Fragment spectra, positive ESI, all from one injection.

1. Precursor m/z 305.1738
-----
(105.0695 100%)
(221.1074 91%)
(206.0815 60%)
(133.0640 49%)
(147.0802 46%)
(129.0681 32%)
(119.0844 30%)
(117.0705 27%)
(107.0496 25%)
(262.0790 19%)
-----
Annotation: Likely formula C18H24O4 ([M+H]+, ion C18H25O4+). (p = 0.75). Observed at 482 s.
Chance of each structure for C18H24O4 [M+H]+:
  0.10 Latanoprost intermediate, O=C1CC2C(CC(O)C2CCC(O)CCc2ccccc2)O1
  0.90 other
Assigned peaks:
  m/z 147.0802 C10H11O+ loss of C8H14O3
  m/z 133.0640 C9H9O+ loss of C9H16O3
  m/z 129.0681 C10H9+ loss of C8H16O4
  m/z 119.0844 C9H11+ loss of C9H14O4
  m/z 117.0705 C9H9+ loss of C9H16O4
  m/z 107.0496 C7H7O+ loss of C11H18O3
  m/z 105.0695 C8H9+

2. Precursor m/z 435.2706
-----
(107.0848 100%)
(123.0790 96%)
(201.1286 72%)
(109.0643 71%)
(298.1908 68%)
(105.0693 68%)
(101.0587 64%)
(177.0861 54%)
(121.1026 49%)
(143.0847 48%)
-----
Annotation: Small ions: 105.0693 C8H9+. Formula: undetermined. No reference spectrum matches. Observed at 482 s.

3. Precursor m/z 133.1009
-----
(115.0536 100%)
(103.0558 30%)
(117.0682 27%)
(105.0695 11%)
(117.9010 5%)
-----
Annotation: Composition C10H13+; not identified further. A better scan would help confirm this. Much of the strong signal is not assigned to this ion. Observed at 488 s.

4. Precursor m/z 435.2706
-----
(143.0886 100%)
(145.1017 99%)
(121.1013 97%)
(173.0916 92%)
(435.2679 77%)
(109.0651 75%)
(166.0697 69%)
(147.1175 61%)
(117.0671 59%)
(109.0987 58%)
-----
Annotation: Small ions: 145.1017 C11H13+. Formula: undetermined. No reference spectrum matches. Observed at 488 s.

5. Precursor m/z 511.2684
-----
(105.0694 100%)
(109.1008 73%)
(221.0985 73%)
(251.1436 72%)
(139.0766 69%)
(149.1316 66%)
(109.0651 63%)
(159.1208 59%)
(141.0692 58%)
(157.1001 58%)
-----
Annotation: Small ions: 141.0692 C11H9+, 109.1008 C8H13+, 105.0694 C8H9+. Formula: undetermined. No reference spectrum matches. Observed at 491 s.

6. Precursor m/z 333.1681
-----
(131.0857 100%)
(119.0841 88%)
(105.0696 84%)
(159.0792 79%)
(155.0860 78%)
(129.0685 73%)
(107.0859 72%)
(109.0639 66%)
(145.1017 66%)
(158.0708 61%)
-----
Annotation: Likely formula C19H24O5 ([M+H]+, ion C19H25O5+). Class: Prenol lipids. (p = 0.82). Observed at 494 s.
Chance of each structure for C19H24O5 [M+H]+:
  0.17 Arnicolide D, C=C(C)C(=O)OC1C2C(CC(C)C3C=CC(=O)C31C)OC(=O)C2C
  0.07 Trichothecin, CC=CC(=O)OC1CC2OC3C=C(C)C(=O)CC3(C)C1(C)C21CO1
  0.76 other
Assigned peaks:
  m/z 159.0792 C11H11O+ loss of C8H14O4
  m/z 155.0860 C12H11+ loss of C7H14O5
  m/z 145.1017 C11H13+ loss of C8H12O5
  m/z 131.0857 C10H11+
  m/z 129.0685 C10H9+
  m/z 119.0841 C9H11+
  m/z 109.0639 C7H9O+
  m/z 107.0859 C8H11+
  m/z 105.0696 C8H9+

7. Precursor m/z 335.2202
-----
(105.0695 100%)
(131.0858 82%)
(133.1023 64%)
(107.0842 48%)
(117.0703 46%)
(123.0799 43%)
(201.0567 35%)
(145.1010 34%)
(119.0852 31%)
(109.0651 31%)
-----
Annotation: Likely formula C20H30O4 ([M+H]+, ion C20H31O4+). (p = 0.81). Observed at 494 s.
Assigned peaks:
  m/z 145.1010 C11H13+ loss of C9H18O4
  m/z 131.0858 C10H11+
  m/z 123.0799 C8H11O+
  m/z 119.0852 C9H11+
  m/z 117.0703 C9H9+
  m/z 109.0651 C7H9O+
  m/z 107.0842 C8H11+
  m/z 105.0695 C8H9+

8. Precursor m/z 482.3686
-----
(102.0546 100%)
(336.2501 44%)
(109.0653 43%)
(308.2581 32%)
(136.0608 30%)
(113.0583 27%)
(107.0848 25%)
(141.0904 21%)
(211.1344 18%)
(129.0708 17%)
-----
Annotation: Small ions: 109.0653 C7H9O+, 102.0546 C4H8NO2+. Formula: undetermined. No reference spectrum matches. Observed at 495 s.

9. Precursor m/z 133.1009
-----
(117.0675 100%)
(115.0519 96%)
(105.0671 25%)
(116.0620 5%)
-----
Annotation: Composition C10H13+; not identified further. Much of the strong signal is not assigned to this ion. Observed at 498 s.

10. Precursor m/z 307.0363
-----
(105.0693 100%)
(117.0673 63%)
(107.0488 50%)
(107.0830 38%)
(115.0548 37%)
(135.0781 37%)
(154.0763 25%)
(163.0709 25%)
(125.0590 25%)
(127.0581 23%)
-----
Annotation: Best ion formula, uncertain: C16H12KO4+. Much of the strong signal is not assigned to this ion. Observed at 499 s.

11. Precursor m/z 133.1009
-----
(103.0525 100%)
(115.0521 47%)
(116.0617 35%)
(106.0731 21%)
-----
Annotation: Composition C10H13+; not identified further. Observed at 502 s.

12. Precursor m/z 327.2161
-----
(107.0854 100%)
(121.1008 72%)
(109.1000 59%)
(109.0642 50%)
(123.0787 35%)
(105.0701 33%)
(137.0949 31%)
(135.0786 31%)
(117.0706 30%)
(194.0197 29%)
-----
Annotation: Best ion formula, uncertain: C18H31O5+. (p = 0.57). Observed at 503 s.
Assigned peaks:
  m/z 137.0949 C9H13O+ loss of C9H18O4
  m/z 135.0786 C9H11O+ loss of C9H20O4
  m/z 123.0787 C8H11O+
  m/z 117.0706 C9H9+
  m/z 109.1000 C8H13+
  m/z 109.0642 C7H9O+
  m/z 107.0854 C8H11+
  m/z 105.0701 C8H9+

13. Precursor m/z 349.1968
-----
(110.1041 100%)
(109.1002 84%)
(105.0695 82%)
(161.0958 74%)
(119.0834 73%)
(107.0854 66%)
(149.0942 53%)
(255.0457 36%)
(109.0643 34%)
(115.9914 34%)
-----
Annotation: Small ions: 107.0854 C8H11+, 105.0695 C8H9+. Formula: undetermined. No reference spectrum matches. Observed at 504 s.

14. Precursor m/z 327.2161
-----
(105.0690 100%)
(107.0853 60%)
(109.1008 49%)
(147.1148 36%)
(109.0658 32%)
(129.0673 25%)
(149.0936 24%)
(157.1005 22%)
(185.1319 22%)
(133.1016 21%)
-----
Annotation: Best ion formula, uncertain: C18H31O5+. Another ion of the same compound would help confirm this. (p = 0.73). Observed at 504 s.
Assigned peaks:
  m/z 157.1005 C12H13+ loss of C6H18O5
  m/z 109.1008 C8H13+
  m/z 109.0658 C7H9O+
  m/z 107.0853 C8H11+
  m/z 105.0690 C8H9+

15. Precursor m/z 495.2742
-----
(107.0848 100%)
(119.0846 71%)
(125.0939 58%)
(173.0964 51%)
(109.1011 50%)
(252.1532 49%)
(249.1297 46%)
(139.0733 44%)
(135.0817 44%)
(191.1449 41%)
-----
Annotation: Small ions: 109.1011 C8H13+. Formula: undetermined. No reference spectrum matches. Observed at 505 s.

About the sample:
Sample origin: Oldenlandia diffusa
MS platform: 6545 Q-TOF LC/MS
Preparation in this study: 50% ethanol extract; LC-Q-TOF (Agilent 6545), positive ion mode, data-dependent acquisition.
Extract: 50% ethanol
Material: herbal medicine (traditional Chinese medicine) extract
Dataset: TCM BHSSC 50% EtOH extract Positive ion data
